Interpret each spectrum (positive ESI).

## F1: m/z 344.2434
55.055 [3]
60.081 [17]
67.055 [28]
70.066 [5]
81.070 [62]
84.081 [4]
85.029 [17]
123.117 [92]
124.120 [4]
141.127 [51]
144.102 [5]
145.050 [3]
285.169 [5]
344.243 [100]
Likely formula C18H33NO5 ([M+H]+, ion C18H34NO5+). Elutes at 238 s.
Annotated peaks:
344.243 C18H34NO5+ precursor
144.102 C7H14NO2+
141.127 C9H17O+
123.117 C9H15+
85.029 C4H5O2+
84.081 C5H10N+
81.070 C6H9+
70.066 C4H8N+
67.055 C5H7+
60.081 C3H10N+

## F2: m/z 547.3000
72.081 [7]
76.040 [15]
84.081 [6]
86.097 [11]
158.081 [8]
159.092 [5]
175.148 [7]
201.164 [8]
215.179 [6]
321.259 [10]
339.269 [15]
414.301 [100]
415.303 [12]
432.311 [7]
By mass alone: 158.081 C7H12NO3+, 86.097 C5H12N+, 84.081 C5H10N+, 76.040 C2H6NO2+, 72.081 C4H10N+. Elutes at 267 s.

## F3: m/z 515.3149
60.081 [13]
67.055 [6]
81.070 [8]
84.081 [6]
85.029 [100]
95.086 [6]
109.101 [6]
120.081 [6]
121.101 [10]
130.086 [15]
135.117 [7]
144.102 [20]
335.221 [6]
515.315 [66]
Candidate ion formulas, none certain: C26H47N2O6S+ (100% of fragment height). Assuming C26H47N2O6S+: fragment formulas: 335.221 C20H31O4+, 144.102 C7H14NO2+, 135.117 C10H15+, 130.086 C6H12NO2+, 121.101 C9H13+, 120.081 C8H10N+, 109.101 C8H13+, 95.086 C7H11+, 85.029 C4H5O2+, 84.081 C5H10N+, 81.070 C6H9+, 67.055 C5H7+, 60.081 C3H10N+. Elutes at 274 s.

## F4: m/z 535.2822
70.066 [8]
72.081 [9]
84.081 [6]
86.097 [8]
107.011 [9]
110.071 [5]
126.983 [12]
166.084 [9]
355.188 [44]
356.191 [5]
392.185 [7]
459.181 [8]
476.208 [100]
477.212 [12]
Losses from the precursor: C3H9N to 476.208. By mass alone: 86.097 C5H12N+, 84.081 C5H10N+, 72.081 C4H10N+, 70.066 C4H8N+. Elutes at 262 s.

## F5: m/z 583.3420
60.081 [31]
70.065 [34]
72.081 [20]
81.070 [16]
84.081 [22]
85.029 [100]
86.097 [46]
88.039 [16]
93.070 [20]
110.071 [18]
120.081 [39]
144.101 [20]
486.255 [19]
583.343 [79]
Candidate ion formulas, none certain: C25H48N6NaO8+ (100% of fragment height). By mass alone: 120.081 C8H10N+, 110.071 C5H8N3+, 93.070 C7H9+, 88.039 C3H6NO2+, 86.097 C5H12N+, 85.029 C4H5O2+, 84.081 C5H10N+, 81.070 C6H9+, 72.081 C4H10N+, 70.065 C4H8N+, 60.081 C3H10N+. Possible markers: 120.081 (phenylalanine immonium), 110.071 (histidine immonium), 86.097 (leucine or isoleucine immonium). Elutes at 244 s.

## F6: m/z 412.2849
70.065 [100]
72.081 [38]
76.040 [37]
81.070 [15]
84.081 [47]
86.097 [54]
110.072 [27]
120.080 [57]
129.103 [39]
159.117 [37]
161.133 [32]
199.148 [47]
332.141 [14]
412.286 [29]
Tentative composition C26H38NO3+. Elutes at 236 s.
Annotated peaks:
412.286 C26H38NO3+ precursor
199.148 C15H19+
161.133 C12H17+
159.117 C12H15+
120.080 C8H10N+
86.097 C5H12N+
84.081 C5H10N+
81.070 C6H9+
76.040 C2H6NO2+
72.081 C4H10N+
70.065 C4H8N+

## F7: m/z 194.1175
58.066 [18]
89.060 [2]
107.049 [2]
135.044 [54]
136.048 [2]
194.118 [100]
[M]+ of C11H16NO2; best candidate, uncertain: (4-carboxyphenyl)methyl-trimethylazanium, C[N+](C)(C)Cc1ccc(C(=O)O)cc1. Elutes at 261 s.
Annotated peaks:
194.118 C11H16NO2+ precursor
135.044 C8H7O2+ (loss of C3H9N)
58.066 C3H8N+
Ranked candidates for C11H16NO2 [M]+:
58% (4-carboxyphenyl)methyl-trimethylazanium, C[N+](C)(C)Cc1ccc(C(=O)O)cc1
6% (3-carboxyphenyl)methyl-trimethylazanium, C[N+](C)(C)Cc1cccc(C(=O)O)c1
36% none of these

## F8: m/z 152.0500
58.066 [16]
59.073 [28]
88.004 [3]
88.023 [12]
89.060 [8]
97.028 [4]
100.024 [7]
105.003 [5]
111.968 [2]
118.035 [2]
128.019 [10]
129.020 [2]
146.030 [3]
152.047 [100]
By mass alone: 89.060 C4H9O2+, 58.066 C3H8N+. Possible markers: 89.060 (polyethylene glycol unit). Elutes at 264 s.

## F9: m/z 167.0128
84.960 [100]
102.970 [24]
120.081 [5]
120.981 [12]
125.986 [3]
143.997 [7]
Reads as inorganic or metal-containing ion. Elutes at 264 s.

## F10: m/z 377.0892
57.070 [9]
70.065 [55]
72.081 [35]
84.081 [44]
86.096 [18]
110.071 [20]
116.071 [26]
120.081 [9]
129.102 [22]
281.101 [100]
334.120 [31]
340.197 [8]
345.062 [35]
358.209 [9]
Likely formula C14H18N4O5S ([M+Na]+, ion C14H18N4NaO5S+). Another ion of the same compound would help confirm this. Elutes at 243 s.
Annotated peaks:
345.062 C13H14N4NaO4S+ (loss of CH4O)
281.101 C13H14N4NaO2+ (loss of CH4O3S)
129.102 C6H13N2O+
120.081 C8H10N+
116.071 C5H10NO2+
110.071 C5H8N3+
86.096 C5H12N+
84.081 C5H10N+
72.081 C4H10N+
70.065 C4H8N+
57.070 C4H9+

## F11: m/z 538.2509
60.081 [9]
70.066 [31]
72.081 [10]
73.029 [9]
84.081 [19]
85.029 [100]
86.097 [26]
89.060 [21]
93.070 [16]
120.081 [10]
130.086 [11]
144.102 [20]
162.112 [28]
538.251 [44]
By mass alone: 162.112 C7H16NO3+, 144.102 C7H14NO2+, 130.086 C6H12NO2+, 120.081 C8H10N+, 93.070 C7H9+, 89.060 C4H9O2+, 86.097 C5H12N+, 85.029 C4H5O2+, 84.081 C5H10N+, 73.029 C3H5O2+, 72.081 C4H10N+, 70.066 C4H8N+, 60.081 C3H10N+. Possible markers: 89.060 (polyethylene glycol unit), 86.097 (leucine or isoleucine immonium), 85.029 (the acylcarnitine marker). Elutes at 274 s.

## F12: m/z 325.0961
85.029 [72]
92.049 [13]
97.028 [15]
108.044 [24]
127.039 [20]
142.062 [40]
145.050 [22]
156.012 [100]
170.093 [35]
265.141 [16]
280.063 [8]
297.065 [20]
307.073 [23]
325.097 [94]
Candidate ion formulas, none certain: C13H17N4O4S+ (84% of fragment height). Losses from the precursor: C2H4 to 297.065. By mass alone: 170.093 C7H12N3O2+, 145.050 C6H9O4+, 142.062 C5H8N3O2+, 127.039 C6H7O3+, 108.044 C6H6NO+, 97.028 C5H5O2+, 92.049 C6H6N+, 85.029 C4H5O2+. Elutes at 242 s.

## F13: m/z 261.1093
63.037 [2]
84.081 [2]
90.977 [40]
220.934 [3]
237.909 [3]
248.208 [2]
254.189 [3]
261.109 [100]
Reads as inorganic or metal-containing ion. Elutes at 254 s.

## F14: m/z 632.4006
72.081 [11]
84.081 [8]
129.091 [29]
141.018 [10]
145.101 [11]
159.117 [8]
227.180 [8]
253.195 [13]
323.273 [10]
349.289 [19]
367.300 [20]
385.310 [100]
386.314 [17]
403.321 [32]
Likely formula C32H54O11 ([M+NH4]+, ion C32H58NO11+). Elutes at 267 s.

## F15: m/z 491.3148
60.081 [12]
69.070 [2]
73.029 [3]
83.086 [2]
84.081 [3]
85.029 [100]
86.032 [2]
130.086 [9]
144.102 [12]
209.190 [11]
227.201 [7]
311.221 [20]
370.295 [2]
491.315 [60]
Candidate ion formulas, none certain: C24H47N2O6S+ (92% of fragment height). By mass alone: 144.102 C7H14NO2+, 130.086 C6H12NO2+, 85.029 C4H5O2+, 60.081 C3H10N+. Possible markers: 85.029 (the acylcarnitine marker). Elutes at 275 s.

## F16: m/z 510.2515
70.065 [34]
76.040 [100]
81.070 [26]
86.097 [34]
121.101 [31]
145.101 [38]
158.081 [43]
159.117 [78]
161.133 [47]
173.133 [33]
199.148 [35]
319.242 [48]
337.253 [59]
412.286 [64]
Tentative composition C26H40NO7S+. Class: Steroids and steroid derivatives. Elutes at 252 s.
Annotated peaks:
412.286 C26H38NO3+ (loss of H2O4S)
337.253 C24H33O+
319.242 C24H31+
199.148 C15H19+
173.133 C13H17+
161.133 C12H17+
159.117 C12H15+
158.081 C7H12NO3+
145.101 C11H13+
121.101 C9H13+
86.097 C5H12N+
81.070 C6H9+
76.040 C2H6NO2+
70.065 C4H8N+

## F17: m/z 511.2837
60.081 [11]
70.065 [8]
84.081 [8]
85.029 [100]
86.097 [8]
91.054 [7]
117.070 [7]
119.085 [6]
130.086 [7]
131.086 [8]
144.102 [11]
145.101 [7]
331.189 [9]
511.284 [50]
Candidate ion formulas, none certain: C26H43N2O6S+ (100% of fragment height). Assuming C26H43N2O6S+: fragment formulas: 331.189 C20H27O4+, 145.101 C11H13+, 144.102 C7H14NO2+, 131.086 C10H11+, 130.086 C6H12NO2+, 119.085 C9H11+, 117.070 C9H9+, 91.054 C7H7+, 86.097 C5H12N+, 85.029 C4H5O2+, 84.081 C5H10N+, 70.065 C4H8N+, 60.081 C3H10N+. Elutes at 238 s.

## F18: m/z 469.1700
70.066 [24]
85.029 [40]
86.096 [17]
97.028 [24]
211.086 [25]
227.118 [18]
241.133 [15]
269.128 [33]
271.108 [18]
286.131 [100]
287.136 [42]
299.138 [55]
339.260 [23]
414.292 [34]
By mass alone: 97.028 C5H5O2+, 86.096 C5H12N+, 85.029 C4H5O2+, 70.066 C4H8N+. Possible markers: 86.096 (leucine or isoleucine immonium), 70.066 (proline immonium). Elutes at 272 s.

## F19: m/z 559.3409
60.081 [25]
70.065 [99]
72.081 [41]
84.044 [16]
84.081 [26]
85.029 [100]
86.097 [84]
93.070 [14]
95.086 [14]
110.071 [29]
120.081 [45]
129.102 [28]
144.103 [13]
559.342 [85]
By mass alone: 144.103 C7H14NO2+, 129.102 C6H13N2O+, 120.081 C8H10N+, 110.071 C5H8N3+, 95.086 C7H11+, 93.070 C7H9+, 86.097 C5H12N+, 85.029 C4H5O2+, 84.081 C5H10N+, 84.044 C4H6NO+, 72.081 C4H10N+, 70.065 C4H8N+, 60.081 C3H10N+. Possible markers: 120.081 (phenylalanine immonium), 110.071 (histidine immonium), 86.097 (leucine or isoleucine immonium). Elutes at 239 s.

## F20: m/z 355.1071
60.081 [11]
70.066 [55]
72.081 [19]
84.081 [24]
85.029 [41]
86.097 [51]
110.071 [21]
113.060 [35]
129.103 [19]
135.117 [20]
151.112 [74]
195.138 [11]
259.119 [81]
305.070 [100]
Likely formula C14H18N4O5S ([M+H]+, ion C14H19N4O5S+). A better scan would help confirm this. Elutes at 244 s.
Annotated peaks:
305.070 C13H13N4O3S+ (loss of CH6O2)
259.119 C13H15N4O2+ (loss of CH4O3S)
195.138 C12H19O2+
151.112 C10H15O+
135.117 C10H15+
129.103 C6H13N2O+
113.060 C6H9O2+
110.071 C5H8N3+
86.097 C5H12N+
85.029 C4H5O2+
84.081 C5H10N+
72.081 C4H10N+
70.066 C4H8N+
60.081 C3H10N+

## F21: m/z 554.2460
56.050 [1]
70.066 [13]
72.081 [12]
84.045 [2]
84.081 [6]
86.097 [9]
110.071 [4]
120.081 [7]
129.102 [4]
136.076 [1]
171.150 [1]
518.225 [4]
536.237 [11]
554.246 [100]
Candidate ion formulas, none certain: C27H37N3NaO8+ (88% of fragment height). Losses from the precursor: H2O to 536.237, 2 H2O to 518.225. By mass alone: 171.150 C9H19N2O+, 136.076 C8H10NO+, 129.102 C6H13N2O+, 120.081 C8H10N+, 110.071 C5H8N3+, 86.097 C5H12N+, 84.081 C5H10N+, 84.045 C4H6NO+, 72.081 C4H10N+, 70.066 C4H8N+, 56.050 C3H6N+. Possible markers: 120.081 (phenylalanine immonium), 110.071 (histidine immonium), 86.097 (leucine or isoleucine immonium). Elutes at 249 s.

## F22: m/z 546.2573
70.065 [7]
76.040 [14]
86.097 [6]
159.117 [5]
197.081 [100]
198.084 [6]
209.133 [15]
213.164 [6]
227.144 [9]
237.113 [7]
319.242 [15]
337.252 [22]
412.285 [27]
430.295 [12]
Tentative composition C31H36N3O6+. A better scan would help confirm this. Elutes at 242 s.
Annotated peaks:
319.242 C24H31+
237.113 C13H17O4+
227.144 C16H19O+
213.164 C16H21+
209.133 C16H17+
197.081 C10H13O4+
159.117 C12H15+
86.097 C5H12N+
76.040 C2H6NO2+
70.065 C4H8N+

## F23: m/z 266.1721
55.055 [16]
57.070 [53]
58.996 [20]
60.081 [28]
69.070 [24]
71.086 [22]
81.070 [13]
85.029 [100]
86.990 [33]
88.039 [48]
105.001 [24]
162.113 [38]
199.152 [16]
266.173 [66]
Likely formula C13H25NO3 ([M+Na]+, ion C13H25NNaO3+). Another ion of the same compound would help confirm this. Elutes at 261 s.
Annotated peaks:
266.173 C13H25NNaO3+ precursor
162.113 C7H16NO3+
88.039 C3H6NO2+
85.029 C4H5O2+
81.070 C6H9+
71.086 C5H11+
69.070 C5H9+
60.081 C3H10N+
57.070 C4H9+
55.055 C4H7+

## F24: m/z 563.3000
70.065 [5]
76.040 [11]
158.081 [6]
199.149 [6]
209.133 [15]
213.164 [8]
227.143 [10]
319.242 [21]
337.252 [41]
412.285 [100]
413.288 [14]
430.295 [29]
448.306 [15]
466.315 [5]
Ion formula C26H47N2O9S+; adduct and structure open. Elutes at 243 s.

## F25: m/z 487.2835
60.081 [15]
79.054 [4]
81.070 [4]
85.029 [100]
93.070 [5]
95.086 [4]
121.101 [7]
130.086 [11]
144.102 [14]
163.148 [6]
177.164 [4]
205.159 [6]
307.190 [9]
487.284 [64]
Candidate ion formulas, none certain: C24H43N2O6S+ (100% of fragment height). Assuming C24H43N2O6S+: main product ions: 307.190 C18H27O4+, 205.159 C14H21O+, 177.164 C13H21+, 163.148 C12H19+, 144.102 C7H14NO2+, 130.086 C6H12NO2+, 121.101 C9H13+, 95.086 C7H11+, 93.070 C7H9+, 85.029 C4H5O2+, 81.070 C6H9+, 60.081 C3H10N+. Elutes at 246 s.

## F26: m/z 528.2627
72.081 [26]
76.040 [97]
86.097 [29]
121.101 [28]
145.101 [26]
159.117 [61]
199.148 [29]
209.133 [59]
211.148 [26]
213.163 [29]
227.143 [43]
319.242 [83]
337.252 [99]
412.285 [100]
Ion formula C26H42NO8S+; adduct and structure open. Class: Steroids and steroid derivatives. Elutes at 248 s.
Annotated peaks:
337.252 C24H33O+
319.242 C24H31+
227.143 C16H19O+
213.163 C16H21+
211.148 C16H19+
209.133 C16H17+
199.148 C15H19+
159.117 C12H15+
145.101 C11H13+
121.101 C9H13+
86.097 C5H12N+
76.040 C2H6NO2+
72.081 C4H10N+

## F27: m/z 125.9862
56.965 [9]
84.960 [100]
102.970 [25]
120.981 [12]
Probably not a sample metabolite as such: calcium adduct ion, CaC3H4NO2+. Elutes at 249 s.

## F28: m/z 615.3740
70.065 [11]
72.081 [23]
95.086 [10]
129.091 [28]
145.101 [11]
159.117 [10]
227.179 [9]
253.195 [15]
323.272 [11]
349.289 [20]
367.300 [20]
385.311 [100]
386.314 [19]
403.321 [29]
By mass alone: 159.117 C12H15+, 145.101 C11H13+, 129.091 C7H13O2+, 95.086 C7H11+, 72.081 C4H10N+, 70.065 C4H8N+. Elutes at 267 s.

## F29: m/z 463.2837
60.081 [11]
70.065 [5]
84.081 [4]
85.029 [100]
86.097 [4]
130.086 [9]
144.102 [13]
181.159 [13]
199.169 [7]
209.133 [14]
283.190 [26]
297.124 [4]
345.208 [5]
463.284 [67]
Candidate ion formulas, none certain: C22H43N2O6S+ (96% of fragment height). By mass alone: 144.102 C7H14NO2+, 130.086 C6H12NO2+, 85.029 C4H5O2+, 60.081 C3H10N+. Possible markers: 85.029 (the acylcarnitine marker). Elutes at 241 s.

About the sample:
Source: Homo sapiens
Instrument: Q Exactive
Preparation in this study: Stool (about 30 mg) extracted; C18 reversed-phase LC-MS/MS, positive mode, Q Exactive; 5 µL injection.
Sample: material: feces; clinical group: inflammatory bowel disease; method: C18 reversed-phase, positive mode, Q Exactive
Project: SEED - Hyperbaric
Accession: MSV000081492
